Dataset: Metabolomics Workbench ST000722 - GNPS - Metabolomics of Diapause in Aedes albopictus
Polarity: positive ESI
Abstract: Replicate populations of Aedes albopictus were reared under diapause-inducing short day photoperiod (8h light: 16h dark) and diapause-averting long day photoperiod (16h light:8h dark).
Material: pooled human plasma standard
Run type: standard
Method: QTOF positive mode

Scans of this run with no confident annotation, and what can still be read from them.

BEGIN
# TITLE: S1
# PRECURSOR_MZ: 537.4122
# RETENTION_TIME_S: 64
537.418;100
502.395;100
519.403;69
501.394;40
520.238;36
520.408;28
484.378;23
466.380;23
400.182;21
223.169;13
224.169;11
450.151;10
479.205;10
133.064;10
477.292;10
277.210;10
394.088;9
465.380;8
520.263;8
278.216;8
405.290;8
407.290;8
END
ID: Neutral losses: H2O to 519.403, 2 H2O to 501.394.

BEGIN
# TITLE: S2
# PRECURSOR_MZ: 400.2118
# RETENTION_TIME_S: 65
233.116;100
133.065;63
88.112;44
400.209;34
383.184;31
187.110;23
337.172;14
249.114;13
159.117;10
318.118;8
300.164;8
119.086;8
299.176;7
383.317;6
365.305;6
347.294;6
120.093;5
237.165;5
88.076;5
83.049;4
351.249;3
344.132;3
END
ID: Neutral losses: NH3 to 383.184. Peaks explained: 383.184 C23H27O5+, 233.116 C14H17O3+, 187.110 C13H15O+, 159.117 C12H15+, 133.065 C9H9O+, 119.086 C9H11+. Tentative composition C23H30NO5+.

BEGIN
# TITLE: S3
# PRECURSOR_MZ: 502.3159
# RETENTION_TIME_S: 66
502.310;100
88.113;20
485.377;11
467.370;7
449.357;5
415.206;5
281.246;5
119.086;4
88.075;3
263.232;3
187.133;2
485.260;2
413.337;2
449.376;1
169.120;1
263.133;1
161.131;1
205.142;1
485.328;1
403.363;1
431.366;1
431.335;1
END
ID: Fragments with one fitting formula: 119.086 C9H11+, 88.075 C4H10NO+.

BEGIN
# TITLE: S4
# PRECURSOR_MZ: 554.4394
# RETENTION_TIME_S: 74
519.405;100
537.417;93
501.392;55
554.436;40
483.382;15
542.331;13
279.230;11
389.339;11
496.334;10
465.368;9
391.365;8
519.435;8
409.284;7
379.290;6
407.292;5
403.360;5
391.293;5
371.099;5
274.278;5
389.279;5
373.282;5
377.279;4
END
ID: Neutral losses: H2O + NH3 to 519.405. Assigned ions: 537.417 C32H57O6+, 519.405 C32H55O5+. Tentative composition C32H60NO6+.
Chance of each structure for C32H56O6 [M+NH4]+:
2,3-bis(2-oxotetradecyl)but-2-enedioic acid, CCCCCCCCCCCCC(=O)CC(C(=O)O)=C(CC(=O)CCCCCCCCCCCC)C(=O)O (6%)
CCCCCCC1CC(C2CCC(C(=O)O)C(O)C2)C(CCCCCC)CC1C1CCC(C(=O)O)C(O)C1 (4%)
other (90%)

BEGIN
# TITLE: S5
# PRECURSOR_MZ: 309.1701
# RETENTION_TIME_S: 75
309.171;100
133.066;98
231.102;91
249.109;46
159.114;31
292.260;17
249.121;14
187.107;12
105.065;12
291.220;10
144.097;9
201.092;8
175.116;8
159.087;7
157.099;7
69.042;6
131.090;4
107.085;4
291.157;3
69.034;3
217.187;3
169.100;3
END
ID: Tentative composition C17H25O5+. This scan alone may not settle the call.

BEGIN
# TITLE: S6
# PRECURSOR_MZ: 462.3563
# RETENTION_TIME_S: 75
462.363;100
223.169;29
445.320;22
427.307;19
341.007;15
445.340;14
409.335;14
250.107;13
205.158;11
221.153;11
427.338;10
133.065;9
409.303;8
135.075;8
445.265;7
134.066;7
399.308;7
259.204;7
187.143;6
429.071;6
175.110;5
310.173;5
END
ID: Ranked ion formulas (unconfirmed): C28H48NO4+ 0.52. The first would be C28H47NO4 as [M+H]+. Under C28H48NO4+: fragments: 250.107 C13H16NO4+, 223.169 C14H23O2+, 205.158 C14H21O+.

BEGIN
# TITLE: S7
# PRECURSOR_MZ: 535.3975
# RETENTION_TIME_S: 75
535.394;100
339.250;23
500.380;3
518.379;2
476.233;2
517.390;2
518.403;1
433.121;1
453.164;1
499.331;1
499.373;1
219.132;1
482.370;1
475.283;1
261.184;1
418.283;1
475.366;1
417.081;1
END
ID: Ion C30H56NaO6+, likely [M+Na]+ of C30H56O6; structure open. Another ion of the same compound would help confirm this.

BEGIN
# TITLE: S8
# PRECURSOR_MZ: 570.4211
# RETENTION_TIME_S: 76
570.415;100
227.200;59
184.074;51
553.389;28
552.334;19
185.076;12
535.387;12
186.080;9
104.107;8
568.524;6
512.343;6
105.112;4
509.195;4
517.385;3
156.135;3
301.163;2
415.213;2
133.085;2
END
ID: Neutral losses: H2O + NH3 to 535.387. Fragments with one fitting formula: 104.107 C5H14NO+.

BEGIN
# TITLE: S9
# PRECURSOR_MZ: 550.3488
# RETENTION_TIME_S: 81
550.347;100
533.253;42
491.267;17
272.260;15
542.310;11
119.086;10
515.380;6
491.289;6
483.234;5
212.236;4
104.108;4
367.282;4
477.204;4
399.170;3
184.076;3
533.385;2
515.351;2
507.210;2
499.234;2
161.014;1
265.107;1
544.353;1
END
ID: Fragments with one fitting formula: 119.086 C9H11+, 104.108 C5H14NO+.

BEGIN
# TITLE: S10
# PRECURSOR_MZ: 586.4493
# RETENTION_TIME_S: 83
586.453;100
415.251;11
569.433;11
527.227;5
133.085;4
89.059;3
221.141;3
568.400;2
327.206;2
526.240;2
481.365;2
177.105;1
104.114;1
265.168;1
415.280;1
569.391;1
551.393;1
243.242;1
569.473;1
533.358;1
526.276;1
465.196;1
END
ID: The ion is C29H64NO10+. This scan alone may not settle the call.

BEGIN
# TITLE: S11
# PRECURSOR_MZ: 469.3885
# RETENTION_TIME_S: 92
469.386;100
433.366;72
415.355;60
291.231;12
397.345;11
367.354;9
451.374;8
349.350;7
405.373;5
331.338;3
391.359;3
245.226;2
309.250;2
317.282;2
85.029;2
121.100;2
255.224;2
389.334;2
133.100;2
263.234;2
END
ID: Neutral losses: 2 H2O to 433.366, 3 H2O to 415.355. Fragments: 433.366 C28H49O3+, 415.355 C28H47O2+. Ion C28H53O5+, likely [M+H]+ of C28H52O5; structure open.

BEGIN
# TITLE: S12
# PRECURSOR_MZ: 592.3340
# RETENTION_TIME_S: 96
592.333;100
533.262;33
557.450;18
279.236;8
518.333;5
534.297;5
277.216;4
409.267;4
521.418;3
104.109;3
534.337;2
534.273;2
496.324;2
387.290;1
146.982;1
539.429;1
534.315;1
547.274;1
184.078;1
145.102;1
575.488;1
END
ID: Neutral losses: C3H9N to 533.262, C2H2O3 to 518.333. Assigned ions: 533.262 C27H43NaO7P+, 277.216 C18H29O2+. Tentatively the lipid LPC 22:5 (C30H52NO7P, [M+Na]+).

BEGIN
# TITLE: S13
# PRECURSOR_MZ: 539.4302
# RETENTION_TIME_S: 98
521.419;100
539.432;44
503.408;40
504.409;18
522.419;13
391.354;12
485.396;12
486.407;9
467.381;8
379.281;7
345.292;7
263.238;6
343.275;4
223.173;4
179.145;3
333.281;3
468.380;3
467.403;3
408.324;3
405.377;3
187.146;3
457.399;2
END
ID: Neutral losses: H2O to 521.419, 2 H2O to 503.408. Fragments: 521.419 C32H57O5+, 503.408 C32H55O4+, 485.396 C32H53O3+, 391.354 C26H47O2+. Ion C32H59O6+, likely [M+H]+ of C32H58O6; structure open.
Chance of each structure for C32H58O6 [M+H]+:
13,20-dioxodotriacontanedioic acid, O=C(O)CCCCCCCCCCCC(=O)CCCCCCC(=O)CCCCCCCCCCCC(=O)O (11%)
other (89%)

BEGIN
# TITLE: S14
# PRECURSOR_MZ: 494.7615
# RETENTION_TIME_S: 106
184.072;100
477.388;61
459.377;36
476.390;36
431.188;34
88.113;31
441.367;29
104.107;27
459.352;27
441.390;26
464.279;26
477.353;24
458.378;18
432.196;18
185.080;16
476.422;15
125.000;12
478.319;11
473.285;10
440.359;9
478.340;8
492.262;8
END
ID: Fragments with one fitting formula: 104.107 C5H14NO+, 88.113 C5H14N+.

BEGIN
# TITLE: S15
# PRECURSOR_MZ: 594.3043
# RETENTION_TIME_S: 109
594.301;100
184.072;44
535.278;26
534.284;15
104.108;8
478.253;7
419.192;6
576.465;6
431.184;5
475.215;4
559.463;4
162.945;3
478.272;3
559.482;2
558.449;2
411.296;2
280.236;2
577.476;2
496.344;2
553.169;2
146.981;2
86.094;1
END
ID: Neutral losses: C2H4O2 to 534.284. Fragments with one fitting formula: 104.108 C5H14NO+.

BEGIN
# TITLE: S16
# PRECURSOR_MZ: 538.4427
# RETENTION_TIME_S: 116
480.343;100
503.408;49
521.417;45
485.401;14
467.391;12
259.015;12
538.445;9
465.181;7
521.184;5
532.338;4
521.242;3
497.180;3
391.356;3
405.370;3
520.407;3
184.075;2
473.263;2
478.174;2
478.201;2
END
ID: Neutral losses: NH3 to 521.417, H2O + NH3 to 503.408.

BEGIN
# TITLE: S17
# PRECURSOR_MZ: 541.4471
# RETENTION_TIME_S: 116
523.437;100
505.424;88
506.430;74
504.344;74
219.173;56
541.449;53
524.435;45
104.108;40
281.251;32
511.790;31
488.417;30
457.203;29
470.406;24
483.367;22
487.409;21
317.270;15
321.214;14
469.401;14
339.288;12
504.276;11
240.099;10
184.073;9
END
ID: Neutral losses: H2O to 523.437, 2 H2O to 505.424. Fragments with one fitting formula: 104.108 C5H14NO+.

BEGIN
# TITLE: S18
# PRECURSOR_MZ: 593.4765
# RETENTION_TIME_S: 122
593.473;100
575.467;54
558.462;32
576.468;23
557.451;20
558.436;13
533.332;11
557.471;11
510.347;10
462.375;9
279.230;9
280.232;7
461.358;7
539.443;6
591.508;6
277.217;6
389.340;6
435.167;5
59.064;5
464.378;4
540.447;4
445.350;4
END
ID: Neutral losses: H2O to 575.467, 3 H2O to 539.443. The ion is C36H65O6+. This scan alone may not settle the call.

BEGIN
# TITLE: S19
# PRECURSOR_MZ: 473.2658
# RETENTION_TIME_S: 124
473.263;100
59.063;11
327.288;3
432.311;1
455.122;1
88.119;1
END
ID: Tentative composition C22H43NaO7P+. Another ion of the same compound would help confirm this.

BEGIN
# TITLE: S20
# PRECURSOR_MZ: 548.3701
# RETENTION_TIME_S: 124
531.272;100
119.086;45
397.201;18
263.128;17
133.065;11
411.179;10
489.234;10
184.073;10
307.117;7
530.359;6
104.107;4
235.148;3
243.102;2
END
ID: Assigned ions: 530.359 C28H53NO6P+, 263.128 C15H19O4+, 184.073 C5H15NO4P+, 133.065 C9H9O+, 119.086 C9H11+. The ion is C28H55NO7P+.

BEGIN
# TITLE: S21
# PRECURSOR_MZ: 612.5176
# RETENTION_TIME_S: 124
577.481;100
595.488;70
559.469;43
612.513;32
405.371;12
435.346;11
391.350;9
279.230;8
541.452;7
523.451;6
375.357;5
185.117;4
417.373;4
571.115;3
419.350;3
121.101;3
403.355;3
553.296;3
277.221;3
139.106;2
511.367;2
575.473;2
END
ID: Neutral losses: H2O + NH3 to 577.481. Fragment formulas: 577.481 C36H65O5+, 559.469 C36H63O4+. Ion C36H70NO6+, likely [M+NH4]+ of C36H66O6; structure open.

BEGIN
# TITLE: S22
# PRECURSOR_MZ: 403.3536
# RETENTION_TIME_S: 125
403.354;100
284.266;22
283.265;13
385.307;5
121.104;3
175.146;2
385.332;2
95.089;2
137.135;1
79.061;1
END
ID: The ion is C27H47O2+. Possibly formed in the source.
